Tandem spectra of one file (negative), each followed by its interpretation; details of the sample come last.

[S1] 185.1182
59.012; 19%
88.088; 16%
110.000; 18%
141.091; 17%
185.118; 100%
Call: Tentative composition C10H17O3-. The spectrum may be mixed. Retention 142 s. Collision energy 24.

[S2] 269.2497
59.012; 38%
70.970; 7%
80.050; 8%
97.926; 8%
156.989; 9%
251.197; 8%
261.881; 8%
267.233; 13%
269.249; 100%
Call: Tentative composition C17H33O2-. A better scan would help confirm this. The spectrum may be mixed. Retention 143 s. Collision energy 24.

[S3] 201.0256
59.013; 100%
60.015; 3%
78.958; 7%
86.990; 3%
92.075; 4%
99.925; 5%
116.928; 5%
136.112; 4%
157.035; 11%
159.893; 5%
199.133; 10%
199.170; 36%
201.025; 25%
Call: Mass differences fit CO2 to 157.035. Retention 144 s. Collision energy 24.

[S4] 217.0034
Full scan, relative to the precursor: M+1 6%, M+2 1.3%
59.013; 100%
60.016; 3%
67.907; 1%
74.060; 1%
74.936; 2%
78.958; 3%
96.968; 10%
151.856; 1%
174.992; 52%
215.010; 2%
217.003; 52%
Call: Mass differences fit C2H2O to 174.992. Ranked ion formulas (unconfirmed): C4H11O6P2- 0.73. If right, neutral C4H12O6P2, [M-H]-. If C4H11O6P2-: fragment formulas: 174.992 C2H9O5P2-, 59.013 C2H3O2-. Retention 144 s. Collision energy 24.

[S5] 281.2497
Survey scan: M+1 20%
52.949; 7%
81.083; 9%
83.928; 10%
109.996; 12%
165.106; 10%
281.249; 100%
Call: The ion is C18H33O2-. A better scan would help confirm this. Retention 145 s. Collision energy 24.

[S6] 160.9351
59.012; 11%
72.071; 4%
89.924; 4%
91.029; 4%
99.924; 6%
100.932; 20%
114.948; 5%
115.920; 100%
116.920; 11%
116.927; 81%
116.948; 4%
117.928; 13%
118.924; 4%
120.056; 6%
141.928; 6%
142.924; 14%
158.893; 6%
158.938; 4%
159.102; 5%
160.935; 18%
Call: Likely inorganic or metal-containing ion. The spectrum may be mixed. Retention 145 s. Collision energy 24.

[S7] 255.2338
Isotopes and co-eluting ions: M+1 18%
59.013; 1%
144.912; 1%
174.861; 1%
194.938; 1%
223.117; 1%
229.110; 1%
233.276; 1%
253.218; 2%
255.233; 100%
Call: Tentative composition C16H31O2-. Retention 146 s. Collision energy 24.

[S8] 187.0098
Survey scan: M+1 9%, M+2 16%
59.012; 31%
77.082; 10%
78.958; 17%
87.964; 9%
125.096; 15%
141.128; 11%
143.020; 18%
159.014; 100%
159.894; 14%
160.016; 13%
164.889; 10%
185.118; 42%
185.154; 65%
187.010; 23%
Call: Mass differences fit CO to 159.014, CO2 to 143.020. Retention 146 s. Collision energy 24.

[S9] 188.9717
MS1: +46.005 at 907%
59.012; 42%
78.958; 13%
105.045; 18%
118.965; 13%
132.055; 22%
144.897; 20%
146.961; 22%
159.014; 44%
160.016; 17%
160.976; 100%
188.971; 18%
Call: Mass differences fit CO to 160.976, C2H2O to 146.961. Retention 147 s. Collision energy 24.

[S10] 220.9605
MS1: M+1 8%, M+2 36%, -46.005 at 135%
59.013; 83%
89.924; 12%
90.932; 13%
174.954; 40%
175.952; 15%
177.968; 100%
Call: Likely inorganic or metal-containing ion. Retention 147 s. Collision energy 24.

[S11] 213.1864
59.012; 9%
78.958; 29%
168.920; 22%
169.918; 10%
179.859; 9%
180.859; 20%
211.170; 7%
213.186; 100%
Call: Tentative composition C13H25O2-. A better scan would help confirm this. The spectrum may be mixed. Retention 148 s. Collision energy 24.

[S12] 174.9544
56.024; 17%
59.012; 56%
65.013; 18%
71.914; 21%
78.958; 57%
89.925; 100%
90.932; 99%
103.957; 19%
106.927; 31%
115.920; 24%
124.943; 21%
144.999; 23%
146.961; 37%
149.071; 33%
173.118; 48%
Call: Likely inorganic or metal-containing ion. The spectrum may be mixed. Retention 151 s. Collision energy 24.

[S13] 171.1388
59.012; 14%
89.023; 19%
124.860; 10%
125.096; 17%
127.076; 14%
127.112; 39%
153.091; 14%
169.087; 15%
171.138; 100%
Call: The ion is C10H19O2-. A better scan would help confirm this. The spectrum may be mixed. Retention 151 s. Collision energy 24.

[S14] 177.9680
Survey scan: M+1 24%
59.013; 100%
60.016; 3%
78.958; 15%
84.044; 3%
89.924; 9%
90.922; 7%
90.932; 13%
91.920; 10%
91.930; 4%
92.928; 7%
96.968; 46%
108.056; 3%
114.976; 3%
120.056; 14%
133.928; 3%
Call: Likely inorganic or metal-containing ion. Retention 156 s. Collision energy 24.

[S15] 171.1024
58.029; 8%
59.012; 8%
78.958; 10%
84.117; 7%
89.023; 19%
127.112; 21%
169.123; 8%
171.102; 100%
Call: Tentative composition C9H15O3-. A better scan would help confirm this. The spectrum may be mixed. Retention 160 s. Collision energy 24.

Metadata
Source: Homo sapiens
MS platform: Thermo Q Exactive Orbitrap
Study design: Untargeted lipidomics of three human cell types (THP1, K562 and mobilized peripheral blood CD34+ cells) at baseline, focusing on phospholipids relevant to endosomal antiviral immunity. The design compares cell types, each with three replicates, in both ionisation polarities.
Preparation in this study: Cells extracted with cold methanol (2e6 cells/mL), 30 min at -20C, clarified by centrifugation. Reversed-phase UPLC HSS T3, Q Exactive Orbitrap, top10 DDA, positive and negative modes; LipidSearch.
Strain: mobilized peripheral blood CD34+ cells
Material: cultured cells
Sample: chromatography: Reversed phase; ACQUITY UPLC HSS T3 (150 x 2.1mm,1.8um); group: mPB-CD34+
Project: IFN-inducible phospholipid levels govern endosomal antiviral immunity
